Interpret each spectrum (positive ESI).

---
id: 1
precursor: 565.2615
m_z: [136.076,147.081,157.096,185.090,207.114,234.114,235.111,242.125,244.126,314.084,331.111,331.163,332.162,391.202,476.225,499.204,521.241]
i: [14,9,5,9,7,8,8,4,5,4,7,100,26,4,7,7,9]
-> Ion C25H37N6O9+, likely [M+H]+ of C25H36N6O9; structure open. A better scan would help confirm this. (p = 0.93). Retention 69 s.
Assigned peaks: m/z 136.076 C8H10NO+; m/z 147.081 C10H11O+; m/z 157.096 C7H13N2O2+; m/z 207.114 C11H15N2O2+; m/z 235.111 C17H15O+; m/z 244.126 C5H18N5O6+; m/z 314.084 C13H16NO8+
Ranked candidates for C25H36N6O9 [M+H]+: CC(N)C(=O)NC(Cc1ccc(O)cc1)C(=O)N1CCCC1C(=O)NC(CO)C(=O)NCC(=O)NC(C)C(=O)O (in silico): 0.09; CC(NC(=O)CNC(=O)C(CO)NC(=O)C1CCCN1C(=O)C(C)NC(=O)C(N)Cc1ccc(O)cc1)C(=O)O (in silico): 0.03; other: 0.88

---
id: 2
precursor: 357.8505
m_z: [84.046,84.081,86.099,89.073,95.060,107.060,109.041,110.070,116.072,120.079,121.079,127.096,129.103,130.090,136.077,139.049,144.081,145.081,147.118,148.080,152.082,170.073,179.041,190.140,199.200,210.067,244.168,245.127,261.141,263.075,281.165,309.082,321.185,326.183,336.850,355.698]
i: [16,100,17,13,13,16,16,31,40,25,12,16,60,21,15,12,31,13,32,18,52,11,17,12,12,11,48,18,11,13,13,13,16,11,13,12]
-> Small ions: 144.081 C10H10N+, 129.103 C6H13N2O+, 116.072 C5H10NO2+, 84.081 C5H10N+. Often a marker: 84.081 (lysine or pipecolate immonium); isomers are possible. Retention 82 s.

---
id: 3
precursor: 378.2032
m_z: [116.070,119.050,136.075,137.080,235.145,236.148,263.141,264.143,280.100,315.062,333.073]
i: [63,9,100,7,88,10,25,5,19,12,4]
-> [M+H]+ of C19H27N3O5; a weak lead is Tyr-Val-Pro, CC(C)C(NC(=O)C(N)Cc1ccc(O)cc1)C(=O)N1CCCC1C(=O)O or something close to it. Class: Carboxylic acids and derivatives. (p = 0.68). Retention 99 s.
Assigned peaks: m/z 116.070 C5H10NO2+; m/z 119.050 C8H7O+; m/z 136.075 C8H10NO+
Ranked candidates for C19H27N3O5 [M+H]+: Tyr-Val-Pro, CC(C)C(NC(=O)C(N)Cc1ccc(O)cc1)C(=O)N1CCCC1C(=O)O: 0.68; Val-Tyr-Pro, CC(C)C(N)C(=O)NC(Cc1ccc(O)cc1)C(=O)N1CCCC1C(=O)O: 0.12; other: 0.20

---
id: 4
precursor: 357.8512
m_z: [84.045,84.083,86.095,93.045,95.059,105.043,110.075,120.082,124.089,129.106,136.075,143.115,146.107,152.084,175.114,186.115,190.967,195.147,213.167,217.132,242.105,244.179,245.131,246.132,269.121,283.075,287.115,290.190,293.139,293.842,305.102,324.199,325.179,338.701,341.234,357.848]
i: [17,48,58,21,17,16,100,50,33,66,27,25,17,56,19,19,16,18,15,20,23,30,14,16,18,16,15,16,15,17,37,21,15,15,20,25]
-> Small ions: 86.095 C5H12N+, 84.045 C4H6NO+. Often a marker: 86.095 (leucine or isoleucine immonium), 84.045 (glutamate or glutamine fragment); isomers are possible. Retention 124 s.

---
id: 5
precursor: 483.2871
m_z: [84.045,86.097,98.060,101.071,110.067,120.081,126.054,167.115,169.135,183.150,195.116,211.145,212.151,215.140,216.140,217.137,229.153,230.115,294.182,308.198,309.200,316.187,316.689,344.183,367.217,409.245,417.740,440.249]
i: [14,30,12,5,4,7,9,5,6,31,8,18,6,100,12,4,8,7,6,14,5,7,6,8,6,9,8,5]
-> Small ions: 120.081 C8H10N+, 101.071 C4H9N2O+, 86.097 C5H12N+, 84.045 C4H6NO+. Often a marker: 86.097 (leucine or isoleucine immonium); isomers are possible. Formula candidates: C28H39N2O5+ 0.10. Retention 159 s.

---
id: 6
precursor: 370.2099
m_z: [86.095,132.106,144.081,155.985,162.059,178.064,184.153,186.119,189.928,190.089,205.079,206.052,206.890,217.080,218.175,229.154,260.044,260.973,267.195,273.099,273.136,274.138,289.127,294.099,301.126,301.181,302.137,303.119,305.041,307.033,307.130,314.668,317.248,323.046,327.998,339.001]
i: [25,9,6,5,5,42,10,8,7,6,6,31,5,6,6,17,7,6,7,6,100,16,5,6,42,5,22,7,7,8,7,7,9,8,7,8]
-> Small ions: 144.081 C10H10N+, 86.095 C5H12N+. Often a marker: 86.095 (leucine or isoleucine immonium); isomers are possible. Retention 205 s.

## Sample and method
Species named by the depositors: Escherichia coli
Acquired on: maXis 4G
Study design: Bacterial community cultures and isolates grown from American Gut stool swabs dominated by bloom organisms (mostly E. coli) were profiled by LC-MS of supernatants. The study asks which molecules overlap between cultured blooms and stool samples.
Material: culture supernatant
Extract: solid-phase extraction, methanol eluate
Medium: tryptic soy broth
Dataset: AMG Bloom Attack
